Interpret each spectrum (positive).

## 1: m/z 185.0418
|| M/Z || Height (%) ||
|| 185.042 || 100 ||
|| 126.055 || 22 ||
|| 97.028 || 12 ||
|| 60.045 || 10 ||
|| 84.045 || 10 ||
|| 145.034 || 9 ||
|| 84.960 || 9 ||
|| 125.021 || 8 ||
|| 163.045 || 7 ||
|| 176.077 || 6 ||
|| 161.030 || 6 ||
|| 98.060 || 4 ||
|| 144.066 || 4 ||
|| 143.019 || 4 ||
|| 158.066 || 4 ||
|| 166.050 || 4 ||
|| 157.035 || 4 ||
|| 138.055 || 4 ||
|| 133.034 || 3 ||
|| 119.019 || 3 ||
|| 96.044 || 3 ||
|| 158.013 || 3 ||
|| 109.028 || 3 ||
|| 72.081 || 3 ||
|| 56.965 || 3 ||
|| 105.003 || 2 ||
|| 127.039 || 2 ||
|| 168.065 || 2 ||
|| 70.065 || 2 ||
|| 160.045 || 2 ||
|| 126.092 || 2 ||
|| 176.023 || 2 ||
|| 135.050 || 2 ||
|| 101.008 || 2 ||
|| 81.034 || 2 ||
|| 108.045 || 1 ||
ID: Ion formula C6H10NaO5+; adduct and structure open. Another ion of the same compound would help confirm this. RT 0.3 min.

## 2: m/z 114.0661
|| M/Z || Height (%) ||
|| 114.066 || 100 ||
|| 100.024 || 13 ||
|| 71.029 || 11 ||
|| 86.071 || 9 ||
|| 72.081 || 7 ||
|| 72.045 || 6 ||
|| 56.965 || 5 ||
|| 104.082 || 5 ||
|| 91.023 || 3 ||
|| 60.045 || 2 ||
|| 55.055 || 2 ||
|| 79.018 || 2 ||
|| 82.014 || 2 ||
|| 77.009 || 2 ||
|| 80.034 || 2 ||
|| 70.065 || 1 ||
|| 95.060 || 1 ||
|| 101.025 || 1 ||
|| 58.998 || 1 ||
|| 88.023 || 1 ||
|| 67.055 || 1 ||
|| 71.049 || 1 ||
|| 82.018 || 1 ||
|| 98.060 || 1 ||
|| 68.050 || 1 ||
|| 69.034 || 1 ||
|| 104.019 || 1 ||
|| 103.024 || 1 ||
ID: Ion formula probably C4H8N3O+. RT 0.3 min.

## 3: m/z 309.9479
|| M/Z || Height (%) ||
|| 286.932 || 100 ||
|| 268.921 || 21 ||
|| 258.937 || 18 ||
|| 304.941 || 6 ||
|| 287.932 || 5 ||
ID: Reads as inorganic or metal-containing ion. (p = 0.80). RT 0.2 min.

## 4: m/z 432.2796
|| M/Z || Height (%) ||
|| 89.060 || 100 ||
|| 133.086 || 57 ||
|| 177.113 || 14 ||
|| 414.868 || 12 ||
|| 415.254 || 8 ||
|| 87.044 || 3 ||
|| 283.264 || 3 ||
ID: Likely Nonaethylene glycol, OCCOCCOCCOCCOCCOCCOCCOCCOCCO (C18H38O10, [M+NH4]+). Class: Organooxygen compounds. (p = 0.87). RT 0.2 min.
Candidates for C18H38O10 [M+NH4]+, with the chance of each: Nonaethylene glycol, OCCOCCOCCOCCOCCOCCOCCOCCOCCO: 87% | other: 13%
Peak formulas, by exact mass: 89.060 C4H9O2+ from *CCOCCO | 177.113 C8H17O4+ from *CCOCCOCCOCCO | 415.254 C18H39O10+ loss of NH3

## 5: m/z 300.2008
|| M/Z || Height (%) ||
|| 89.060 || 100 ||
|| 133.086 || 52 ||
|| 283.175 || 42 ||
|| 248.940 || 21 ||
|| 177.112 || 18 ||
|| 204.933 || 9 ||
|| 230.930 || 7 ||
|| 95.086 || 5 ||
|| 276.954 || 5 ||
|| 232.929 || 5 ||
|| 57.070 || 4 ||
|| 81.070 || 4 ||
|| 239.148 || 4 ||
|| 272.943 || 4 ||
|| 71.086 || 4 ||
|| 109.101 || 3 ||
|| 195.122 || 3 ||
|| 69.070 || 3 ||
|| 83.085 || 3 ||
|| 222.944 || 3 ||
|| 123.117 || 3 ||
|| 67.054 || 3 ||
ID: Likely Hexaethylene glycol, OCCOCCOCCOCCOCCOCCO (C12H26O7, [M+NH4]+). Class: Organooxygen compounds. (p = 0.90). RT 0.2 min.
Candidates for C12H26O7 [M+NH4]+, with the chance of each: Hexaethylene glycol, OCCOCCOCCOCCOCCOCCO: 90% | other: 10%
Peak formulas, by exact mass: 57.070 C4H9+ | 81.070 C6H9+ | 89.060 C4H9O2+ from *CCOCCO | 95.086 C7H11+ | 239.148 C10H23O6+ from *OCCOCCOCCOCCOCCO | 283.175 C12H27O7+ loss of NH3

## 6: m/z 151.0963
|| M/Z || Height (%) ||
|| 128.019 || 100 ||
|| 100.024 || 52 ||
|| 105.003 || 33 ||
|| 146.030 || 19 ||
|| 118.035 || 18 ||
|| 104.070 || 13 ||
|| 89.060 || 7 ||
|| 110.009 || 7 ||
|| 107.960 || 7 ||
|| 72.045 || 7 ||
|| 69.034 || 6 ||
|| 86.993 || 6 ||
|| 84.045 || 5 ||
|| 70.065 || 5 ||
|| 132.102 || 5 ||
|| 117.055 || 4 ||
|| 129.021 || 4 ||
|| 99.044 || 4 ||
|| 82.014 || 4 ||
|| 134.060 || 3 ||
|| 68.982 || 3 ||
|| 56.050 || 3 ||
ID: Ion formula C6H15O4+; adduct and structure open. Much of the strong signal is not assigned to this ion. RT 0.2 min.

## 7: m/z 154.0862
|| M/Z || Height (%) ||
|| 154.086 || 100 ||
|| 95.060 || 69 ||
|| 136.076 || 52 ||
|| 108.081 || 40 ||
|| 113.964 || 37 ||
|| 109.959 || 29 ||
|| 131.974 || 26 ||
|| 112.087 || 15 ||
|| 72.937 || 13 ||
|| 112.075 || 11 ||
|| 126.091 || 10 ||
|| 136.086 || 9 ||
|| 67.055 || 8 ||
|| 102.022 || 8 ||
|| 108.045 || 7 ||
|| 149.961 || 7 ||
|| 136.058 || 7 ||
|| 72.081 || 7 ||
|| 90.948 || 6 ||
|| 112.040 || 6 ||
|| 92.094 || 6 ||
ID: Ion formula probably C8H12NO2+. RT 0.2 min.

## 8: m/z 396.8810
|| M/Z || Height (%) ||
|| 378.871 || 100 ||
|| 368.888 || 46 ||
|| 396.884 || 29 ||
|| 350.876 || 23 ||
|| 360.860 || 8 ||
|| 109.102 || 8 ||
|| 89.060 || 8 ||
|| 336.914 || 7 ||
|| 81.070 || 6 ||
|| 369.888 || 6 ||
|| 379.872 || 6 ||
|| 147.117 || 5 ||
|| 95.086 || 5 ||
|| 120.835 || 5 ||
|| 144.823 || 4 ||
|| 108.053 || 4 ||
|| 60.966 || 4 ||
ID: Reads as inorganic or metal-containing ion. (p = 0.80). RT 0.2 min.

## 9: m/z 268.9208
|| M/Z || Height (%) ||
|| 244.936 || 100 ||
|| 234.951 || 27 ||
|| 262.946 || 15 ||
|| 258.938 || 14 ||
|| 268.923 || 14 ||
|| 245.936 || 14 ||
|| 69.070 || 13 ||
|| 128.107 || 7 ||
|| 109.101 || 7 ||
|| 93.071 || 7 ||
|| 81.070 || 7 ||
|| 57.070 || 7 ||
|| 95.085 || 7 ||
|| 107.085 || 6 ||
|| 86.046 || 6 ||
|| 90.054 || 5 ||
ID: Reads as inorganic or metal-containing ion. (p = 0.80). RT 0.2 min.

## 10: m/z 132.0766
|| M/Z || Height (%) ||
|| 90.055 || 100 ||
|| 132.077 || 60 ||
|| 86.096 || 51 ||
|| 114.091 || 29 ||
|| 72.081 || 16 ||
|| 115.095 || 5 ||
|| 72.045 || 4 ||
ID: [M+H]+ of C4H9N3O2; best candidate, uncertain: Creatine, CN(CC(=O)O)C(=N)N. Class: Carboxylic acids and derivatives. A better scan would help confirm this. (p = 0.67). RT 0.3 min.
Candidates for C4H9N3O2 [M+H]+, with the chance of each: Creatine, CN(CC(=O)O)C(=N)N: 67% | other: 33%
Peak formulas, by exact mass: 72.045 C3H6NO+ loss of CH4N2O | 90.055 C3H8NO2+ loss of CH2N2 | 132.077 precursor

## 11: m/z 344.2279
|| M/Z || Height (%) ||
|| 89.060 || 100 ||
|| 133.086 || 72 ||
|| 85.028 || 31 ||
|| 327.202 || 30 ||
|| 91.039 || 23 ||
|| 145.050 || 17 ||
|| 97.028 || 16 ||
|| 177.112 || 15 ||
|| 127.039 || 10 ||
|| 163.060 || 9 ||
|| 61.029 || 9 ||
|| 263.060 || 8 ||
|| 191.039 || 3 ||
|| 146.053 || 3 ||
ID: Likely heptaethylene glycol, OCCOCCOCCOCCOCCOCCOCCO (C14H30O8, [M+NH4]+). Class: Organooxygen compounds. (p = 0.78). RT 0.2 min.
Candidates for C14H30O8 [M+NH4]+, with the chance of each: heptaethylene glycol, OCCOCCOCCOCCOCCOCCOCCO: 78% | other: 22%
Peak formulas, by exact mass: 61.029 C2H5O2+ | 85.028 C4H5O2+ | 89.060 C4H9O2+ from *CCOCCO | 91.039 C3H7O3+ | 97.028 C5H5O2+ | 127.039 C6H7O3+ | 145.050 C6H9O4+ loss of C8H25NO4 | 163.060 C6H11O5+ loss of C8H23NO3 | 177.112 C8H17O4+ from *CCOCCOCCOCCO | 327.202 C14H31O8+ loss of NH3

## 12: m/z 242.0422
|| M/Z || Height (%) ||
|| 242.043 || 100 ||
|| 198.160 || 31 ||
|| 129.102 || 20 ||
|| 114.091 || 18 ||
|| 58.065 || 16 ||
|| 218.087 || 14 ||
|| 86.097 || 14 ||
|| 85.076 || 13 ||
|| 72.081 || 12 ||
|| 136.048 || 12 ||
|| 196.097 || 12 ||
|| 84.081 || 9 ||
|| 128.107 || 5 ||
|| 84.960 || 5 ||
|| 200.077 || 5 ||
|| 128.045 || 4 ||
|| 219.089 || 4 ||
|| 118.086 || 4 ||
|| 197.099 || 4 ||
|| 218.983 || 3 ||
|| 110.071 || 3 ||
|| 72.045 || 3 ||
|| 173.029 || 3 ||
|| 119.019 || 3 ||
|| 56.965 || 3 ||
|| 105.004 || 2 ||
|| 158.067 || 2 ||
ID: Ion formula probably C8H13KNO5+. Another ion of the same compound would help confirm this. RT 0.3 min.

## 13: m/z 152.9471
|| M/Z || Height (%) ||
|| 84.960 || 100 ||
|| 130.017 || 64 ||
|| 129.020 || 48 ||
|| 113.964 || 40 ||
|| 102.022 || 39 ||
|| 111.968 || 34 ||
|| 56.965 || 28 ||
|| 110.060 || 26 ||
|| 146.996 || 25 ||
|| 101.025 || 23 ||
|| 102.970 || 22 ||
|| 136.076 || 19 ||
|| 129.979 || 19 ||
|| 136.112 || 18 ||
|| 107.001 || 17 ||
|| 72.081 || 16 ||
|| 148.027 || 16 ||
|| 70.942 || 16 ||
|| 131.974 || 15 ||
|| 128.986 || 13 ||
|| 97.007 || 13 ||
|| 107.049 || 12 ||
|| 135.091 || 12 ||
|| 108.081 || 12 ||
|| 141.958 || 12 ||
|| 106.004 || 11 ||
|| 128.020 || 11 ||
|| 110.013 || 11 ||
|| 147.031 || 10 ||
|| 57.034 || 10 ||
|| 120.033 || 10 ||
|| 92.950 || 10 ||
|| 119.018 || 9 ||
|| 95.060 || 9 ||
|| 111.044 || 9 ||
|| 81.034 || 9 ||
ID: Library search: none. Formula: undetermined. RT 0.2 min.

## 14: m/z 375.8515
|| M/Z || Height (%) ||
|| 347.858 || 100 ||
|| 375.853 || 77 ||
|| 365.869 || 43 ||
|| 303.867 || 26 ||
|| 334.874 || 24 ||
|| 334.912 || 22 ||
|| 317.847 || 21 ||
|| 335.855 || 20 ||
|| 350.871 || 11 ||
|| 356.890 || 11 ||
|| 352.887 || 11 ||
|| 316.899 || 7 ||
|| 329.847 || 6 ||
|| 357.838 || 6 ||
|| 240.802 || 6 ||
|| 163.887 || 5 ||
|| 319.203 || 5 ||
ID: Reads as inorganic or metal-containing ion. (p = 0.80). RT 0.2 min.

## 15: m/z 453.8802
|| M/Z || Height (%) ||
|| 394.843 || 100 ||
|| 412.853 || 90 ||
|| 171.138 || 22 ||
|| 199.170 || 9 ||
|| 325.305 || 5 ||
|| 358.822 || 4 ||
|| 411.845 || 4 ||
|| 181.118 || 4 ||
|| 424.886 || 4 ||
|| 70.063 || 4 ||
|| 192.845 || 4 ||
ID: Reads as inorganic or metal-containing ion. (p = 0.80). RT 0.2 min.

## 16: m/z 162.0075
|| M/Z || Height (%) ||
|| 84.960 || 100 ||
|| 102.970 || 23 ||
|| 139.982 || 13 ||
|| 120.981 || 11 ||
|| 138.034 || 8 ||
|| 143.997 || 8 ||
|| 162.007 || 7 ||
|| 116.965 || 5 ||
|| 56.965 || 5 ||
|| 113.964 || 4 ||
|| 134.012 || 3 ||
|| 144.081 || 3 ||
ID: Reads as metal adduct ion. (p = 0.64). RT 0.2 min.

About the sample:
Source: Homo sapiens
Mass spectrometer: Q Exactive
Study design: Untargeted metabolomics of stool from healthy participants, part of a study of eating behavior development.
Extract: ethanol-water (9:1)
Material: stool
Method: C18 RP-UHPLC, Q Exactive, positive mode
Clinical group: healthy
Data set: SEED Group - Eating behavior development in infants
